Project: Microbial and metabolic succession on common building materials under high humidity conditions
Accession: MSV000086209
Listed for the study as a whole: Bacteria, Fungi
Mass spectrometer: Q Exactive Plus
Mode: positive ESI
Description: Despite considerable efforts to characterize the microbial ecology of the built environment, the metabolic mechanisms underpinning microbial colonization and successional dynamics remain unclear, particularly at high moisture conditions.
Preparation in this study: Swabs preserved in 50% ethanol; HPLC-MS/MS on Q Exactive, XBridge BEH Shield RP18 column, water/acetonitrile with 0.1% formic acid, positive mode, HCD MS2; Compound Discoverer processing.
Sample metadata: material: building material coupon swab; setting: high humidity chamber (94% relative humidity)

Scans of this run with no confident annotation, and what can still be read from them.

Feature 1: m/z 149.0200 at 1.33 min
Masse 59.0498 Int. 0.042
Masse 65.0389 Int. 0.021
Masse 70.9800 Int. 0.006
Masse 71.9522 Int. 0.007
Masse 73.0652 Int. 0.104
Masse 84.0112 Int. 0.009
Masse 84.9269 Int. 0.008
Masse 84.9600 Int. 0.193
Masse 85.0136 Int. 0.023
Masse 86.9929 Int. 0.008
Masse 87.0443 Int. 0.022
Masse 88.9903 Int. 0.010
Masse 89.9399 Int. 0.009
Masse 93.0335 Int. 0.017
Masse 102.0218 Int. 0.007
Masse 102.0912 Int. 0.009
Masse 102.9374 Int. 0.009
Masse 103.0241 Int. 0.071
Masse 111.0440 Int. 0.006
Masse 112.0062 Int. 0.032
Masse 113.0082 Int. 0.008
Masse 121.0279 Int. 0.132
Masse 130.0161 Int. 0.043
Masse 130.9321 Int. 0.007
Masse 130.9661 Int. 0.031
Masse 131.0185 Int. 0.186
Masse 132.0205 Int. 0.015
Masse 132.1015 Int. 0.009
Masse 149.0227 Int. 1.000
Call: Low-mass fragments fit 65.0389 C5H5+. No formula scored well. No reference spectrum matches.

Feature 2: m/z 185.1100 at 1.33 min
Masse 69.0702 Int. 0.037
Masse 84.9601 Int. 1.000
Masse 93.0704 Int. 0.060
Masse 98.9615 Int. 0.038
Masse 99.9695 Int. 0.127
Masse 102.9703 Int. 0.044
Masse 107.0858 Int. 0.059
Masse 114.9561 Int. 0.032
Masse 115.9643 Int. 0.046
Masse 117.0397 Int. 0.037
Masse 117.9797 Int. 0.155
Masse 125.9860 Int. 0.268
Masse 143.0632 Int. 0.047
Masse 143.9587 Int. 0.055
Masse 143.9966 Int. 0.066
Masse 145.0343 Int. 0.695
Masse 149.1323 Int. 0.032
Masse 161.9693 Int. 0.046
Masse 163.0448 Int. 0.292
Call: Low-mass fragments fit 107.0858 C8H11+, 93.0704 C7H9+. No formula scored well. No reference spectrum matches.

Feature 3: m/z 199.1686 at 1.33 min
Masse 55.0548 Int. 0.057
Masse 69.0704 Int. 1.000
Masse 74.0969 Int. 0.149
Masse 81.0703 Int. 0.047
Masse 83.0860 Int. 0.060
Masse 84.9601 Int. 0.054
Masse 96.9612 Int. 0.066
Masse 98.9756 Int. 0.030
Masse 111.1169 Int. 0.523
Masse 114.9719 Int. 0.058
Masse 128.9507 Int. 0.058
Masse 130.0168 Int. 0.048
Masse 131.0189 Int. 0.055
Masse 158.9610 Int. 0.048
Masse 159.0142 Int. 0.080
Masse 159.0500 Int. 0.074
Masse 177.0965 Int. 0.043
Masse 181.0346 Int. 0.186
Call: Likely formula C12H22O2 ([M+H]+, ion C12H23O2+). This scan alone may not settle the call. (p = 0.82)

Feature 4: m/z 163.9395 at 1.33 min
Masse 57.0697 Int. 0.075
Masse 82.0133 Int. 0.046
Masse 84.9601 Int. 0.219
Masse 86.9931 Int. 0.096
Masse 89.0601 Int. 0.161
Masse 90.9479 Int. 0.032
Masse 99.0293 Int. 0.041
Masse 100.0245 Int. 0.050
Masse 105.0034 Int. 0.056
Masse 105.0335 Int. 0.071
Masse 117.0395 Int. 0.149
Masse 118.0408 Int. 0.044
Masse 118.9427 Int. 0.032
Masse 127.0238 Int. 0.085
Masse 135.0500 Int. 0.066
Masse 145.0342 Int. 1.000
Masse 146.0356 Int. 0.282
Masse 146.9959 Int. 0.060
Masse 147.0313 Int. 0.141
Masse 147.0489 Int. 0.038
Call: No formula scored well. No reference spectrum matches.

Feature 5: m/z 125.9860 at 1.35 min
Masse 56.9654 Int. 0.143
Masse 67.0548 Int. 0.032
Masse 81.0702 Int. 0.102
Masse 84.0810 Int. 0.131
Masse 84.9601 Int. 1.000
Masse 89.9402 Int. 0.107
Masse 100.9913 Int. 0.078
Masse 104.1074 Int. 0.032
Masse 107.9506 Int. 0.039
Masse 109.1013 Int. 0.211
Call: Likely calcium adduct ion: CaC3H4NO2+. (p = 0.79)

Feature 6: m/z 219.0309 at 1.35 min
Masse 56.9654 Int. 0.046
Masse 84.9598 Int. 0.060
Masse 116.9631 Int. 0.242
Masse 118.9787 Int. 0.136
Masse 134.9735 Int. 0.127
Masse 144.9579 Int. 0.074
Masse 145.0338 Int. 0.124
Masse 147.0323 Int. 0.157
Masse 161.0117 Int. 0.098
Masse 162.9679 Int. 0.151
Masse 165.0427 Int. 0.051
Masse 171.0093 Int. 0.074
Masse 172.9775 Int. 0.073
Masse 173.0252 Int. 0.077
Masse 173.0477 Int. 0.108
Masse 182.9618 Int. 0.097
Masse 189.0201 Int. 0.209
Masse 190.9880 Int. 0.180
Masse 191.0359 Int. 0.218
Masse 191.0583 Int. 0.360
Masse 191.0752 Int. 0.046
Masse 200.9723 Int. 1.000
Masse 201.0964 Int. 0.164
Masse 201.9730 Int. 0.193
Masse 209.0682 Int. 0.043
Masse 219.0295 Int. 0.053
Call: Mass differences fit CO to 191.0359, CH2O to 189.0201, C4H8 to 162.9679. No formula scored well. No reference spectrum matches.

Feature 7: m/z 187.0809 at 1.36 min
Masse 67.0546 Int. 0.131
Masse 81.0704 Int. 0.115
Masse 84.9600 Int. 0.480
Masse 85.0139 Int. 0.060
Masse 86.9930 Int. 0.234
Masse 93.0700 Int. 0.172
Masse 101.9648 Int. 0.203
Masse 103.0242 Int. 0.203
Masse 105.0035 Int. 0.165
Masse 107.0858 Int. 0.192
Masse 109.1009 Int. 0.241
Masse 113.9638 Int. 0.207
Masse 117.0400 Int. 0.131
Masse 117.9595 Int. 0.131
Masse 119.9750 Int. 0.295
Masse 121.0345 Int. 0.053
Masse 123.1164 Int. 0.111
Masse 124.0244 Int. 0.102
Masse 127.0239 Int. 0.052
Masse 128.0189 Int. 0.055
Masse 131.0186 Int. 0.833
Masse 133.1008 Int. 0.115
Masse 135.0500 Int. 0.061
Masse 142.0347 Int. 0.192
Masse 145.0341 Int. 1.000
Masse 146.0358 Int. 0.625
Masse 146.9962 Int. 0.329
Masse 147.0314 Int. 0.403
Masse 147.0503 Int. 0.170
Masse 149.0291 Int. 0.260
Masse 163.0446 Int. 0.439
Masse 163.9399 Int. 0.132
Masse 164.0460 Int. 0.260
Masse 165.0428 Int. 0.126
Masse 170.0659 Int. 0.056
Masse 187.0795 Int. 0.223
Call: Mass differences fit C3H6 to 145.0341, C4H8 to 131.0186. Low-mass fragments fit 107.0858 C8H11+, 81.0704 C6H9+, 67.0546 C5H7+. No formula scored well. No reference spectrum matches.

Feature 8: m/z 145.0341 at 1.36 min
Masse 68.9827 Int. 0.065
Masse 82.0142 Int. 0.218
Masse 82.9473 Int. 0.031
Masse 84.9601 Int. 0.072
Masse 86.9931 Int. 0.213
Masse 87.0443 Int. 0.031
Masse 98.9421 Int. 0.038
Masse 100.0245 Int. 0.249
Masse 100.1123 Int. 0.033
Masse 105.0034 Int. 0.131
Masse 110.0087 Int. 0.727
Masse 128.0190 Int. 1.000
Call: Likely magnesium adduct ion: MgC4H9O4+. (p = 0.59)

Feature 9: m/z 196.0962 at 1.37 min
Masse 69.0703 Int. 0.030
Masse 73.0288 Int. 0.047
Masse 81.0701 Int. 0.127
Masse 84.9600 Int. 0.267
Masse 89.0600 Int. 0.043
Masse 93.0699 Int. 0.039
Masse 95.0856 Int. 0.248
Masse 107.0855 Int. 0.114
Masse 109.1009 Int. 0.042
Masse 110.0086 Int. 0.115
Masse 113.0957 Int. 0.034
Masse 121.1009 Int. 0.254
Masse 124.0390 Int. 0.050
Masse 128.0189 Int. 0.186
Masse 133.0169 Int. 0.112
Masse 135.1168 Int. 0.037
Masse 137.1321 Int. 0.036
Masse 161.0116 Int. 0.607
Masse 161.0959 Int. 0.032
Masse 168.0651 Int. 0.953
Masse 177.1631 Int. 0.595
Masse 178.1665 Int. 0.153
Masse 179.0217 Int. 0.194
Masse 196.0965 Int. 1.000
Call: Mass differences fit C2H4 to 168.0651. Main product ions: 168.0651 C8H10NO3+, 121.1009 C9H13+, 95.0856 C7H11+. Likely formula C10H14NO3 ([M]+, ion C10H14NO3+).

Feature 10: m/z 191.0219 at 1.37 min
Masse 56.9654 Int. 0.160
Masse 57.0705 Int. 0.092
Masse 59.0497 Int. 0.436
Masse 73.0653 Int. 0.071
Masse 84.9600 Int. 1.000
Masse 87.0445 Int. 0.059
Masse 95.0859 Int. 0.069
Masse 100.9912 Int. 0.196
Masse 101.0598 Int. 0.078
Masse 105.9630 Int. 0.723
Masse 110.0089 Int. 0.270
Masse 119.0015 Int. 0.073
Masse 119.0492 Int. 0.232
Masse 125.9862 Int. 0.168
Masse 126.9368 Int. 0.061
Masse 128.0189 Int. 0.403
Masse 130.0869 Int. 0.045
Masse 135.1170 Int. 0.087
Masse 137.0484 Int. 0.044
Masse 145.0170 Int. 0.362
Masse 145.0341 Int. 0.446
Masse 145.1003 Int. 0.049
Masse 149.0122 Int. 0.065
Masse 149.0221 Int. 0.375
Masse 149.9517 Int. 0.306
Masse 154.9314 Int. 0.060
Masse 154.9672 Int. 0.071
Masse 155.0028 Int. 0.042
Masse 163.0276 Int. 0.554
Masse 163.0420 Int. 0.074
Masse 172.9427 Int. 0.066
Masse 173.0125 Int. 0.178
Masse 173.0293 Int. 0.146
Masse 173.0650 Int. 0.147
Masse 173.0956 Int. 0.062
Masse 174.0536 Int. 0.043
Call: Likely calcium adduct ion: CaC5H11O5+. (p = 0.63)

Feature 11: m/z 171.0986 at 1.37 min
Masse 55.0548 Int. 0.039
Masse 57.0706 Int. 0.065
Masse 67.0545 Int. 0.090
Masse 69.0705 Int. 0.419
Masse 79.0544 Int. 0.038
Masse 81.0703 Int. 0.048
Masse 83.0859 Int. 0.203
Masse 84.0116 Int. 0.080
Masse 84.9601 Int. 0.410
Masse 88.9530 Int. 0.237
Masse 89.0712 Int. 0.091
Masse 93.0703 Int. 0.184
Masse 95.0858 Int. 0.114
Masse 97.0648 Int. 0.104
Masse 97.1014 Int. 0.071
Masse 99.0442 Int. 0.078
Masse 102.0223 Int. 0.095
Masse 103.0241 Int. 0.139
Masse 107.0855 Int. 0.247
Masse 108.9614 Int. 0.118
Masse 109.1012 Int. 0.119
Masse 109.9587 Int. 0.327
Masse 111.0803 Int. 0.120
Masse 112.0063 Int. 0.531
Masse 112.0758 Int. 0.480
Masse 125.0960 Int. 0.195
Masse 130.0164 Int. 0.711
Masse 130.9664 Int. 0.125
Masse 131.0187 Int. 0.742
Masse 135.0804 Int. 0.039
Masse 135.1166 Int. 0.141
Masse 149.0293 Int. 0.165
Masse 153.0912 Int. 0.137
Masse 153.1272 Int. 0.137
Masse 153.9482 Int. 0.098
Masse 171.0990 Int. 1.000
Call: Ion formula probably C7H16NaO3+. This ion alone may not settle the call. Much of the strong signal is not assigned to this ion.

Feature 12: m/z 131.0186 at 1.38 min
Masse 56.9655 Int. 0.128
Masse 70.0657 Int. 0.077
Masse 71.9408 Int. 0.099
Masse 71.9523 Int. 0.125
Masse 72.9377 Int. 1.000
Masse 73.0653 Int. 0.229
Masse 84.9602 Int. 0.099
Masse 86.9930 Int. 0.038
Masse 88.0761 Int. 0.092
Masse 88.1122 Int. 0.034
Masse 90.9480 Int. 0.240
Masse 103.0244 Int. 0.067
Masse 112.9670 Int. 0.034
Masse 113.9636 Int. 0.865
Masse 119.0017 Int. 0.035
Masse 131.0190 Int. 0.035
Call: Reads as inorganic or metal-containing ion. (p = 0.80)

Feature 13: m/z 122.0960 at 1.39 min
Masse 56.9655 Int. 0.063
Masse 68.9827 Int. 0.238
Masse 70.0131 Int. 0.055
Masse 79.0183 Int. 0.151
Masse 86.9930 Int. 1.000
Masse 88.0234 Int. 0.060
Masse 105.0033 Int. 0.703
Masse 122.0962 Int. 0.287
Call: Ion formula probably C8H12N+. This scan alone may not settle the call. Much of the strong signal is not assigned to this ion.

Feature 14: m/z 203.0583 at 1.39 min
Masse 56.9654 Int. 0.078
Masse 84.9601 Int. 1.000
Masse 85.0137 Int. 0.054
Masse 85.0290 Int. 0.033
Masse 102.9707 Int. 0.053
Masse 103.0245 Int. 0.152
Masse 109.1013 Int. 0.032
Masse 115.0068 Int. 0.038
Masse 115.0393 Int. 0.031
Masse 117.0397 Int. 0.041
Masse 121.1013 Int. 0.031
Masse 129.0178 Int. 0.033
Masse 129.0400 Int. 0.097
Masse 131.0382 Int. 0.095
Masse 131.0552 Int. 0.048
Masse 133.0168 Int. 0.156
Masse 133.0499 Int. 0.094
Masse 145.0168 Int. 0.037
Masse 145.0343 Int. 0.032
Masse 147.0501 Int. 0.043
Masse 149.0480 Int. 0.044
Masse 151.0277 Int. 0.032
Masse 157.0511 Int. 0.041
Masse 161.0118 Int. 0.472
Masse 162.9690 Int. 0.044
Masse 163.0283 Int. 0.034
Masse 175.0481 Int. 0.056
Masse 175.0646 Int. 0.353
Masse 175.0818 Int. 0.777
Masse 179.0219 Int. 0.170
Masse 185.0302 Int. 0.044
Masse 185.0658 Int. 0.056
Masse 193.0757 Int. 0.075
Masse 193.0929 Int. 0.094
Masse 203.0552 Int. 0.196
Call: Mass differences fit CO to 175.0646, C3H6 to 161.0118. No formula scored well. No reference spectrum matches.

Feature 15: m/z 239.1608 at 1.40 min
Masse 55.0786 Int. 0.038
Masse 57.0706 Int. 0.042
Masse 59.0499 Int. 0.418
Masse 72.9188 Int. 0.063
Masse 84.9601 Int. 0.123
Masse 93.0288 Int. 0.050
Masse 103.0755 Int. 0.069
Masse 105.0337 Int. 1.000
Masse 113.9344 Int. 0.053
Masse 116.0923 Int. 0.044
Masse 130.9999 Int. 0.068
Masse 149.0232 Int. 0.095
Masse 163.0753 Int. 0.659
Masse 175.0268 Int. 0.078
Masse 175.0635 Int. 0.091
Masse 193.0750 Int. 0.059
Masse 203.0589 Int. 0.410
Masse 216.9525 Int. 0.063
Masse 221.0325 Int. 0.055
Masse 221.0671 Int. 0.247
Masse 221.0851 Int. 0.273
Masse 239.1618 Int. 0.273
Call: Ion formula probably C12H24NaO3+. The call may need more than this one scan.

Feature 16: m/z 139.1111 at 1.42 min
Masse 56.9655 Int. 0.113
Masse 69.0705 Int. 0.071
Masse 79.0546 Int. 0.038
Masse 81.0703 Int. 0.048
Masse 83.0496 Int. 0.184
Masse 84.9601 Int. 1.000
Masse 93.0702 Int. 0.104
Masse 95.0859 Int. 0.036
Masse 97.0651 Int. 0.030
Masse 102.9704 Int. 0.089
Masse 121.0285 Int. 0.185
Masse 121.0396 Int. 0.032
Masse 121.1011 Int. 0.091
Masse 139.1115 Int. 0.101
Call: Mass differences fit C2H6O to 93.0702, C4H8 to 83.0496. Fragments: 93.0702 C7H9+, 83.0496 C5H7O+. The ion is C9H15O+. Much of the strong signal is not assigned to this ion.
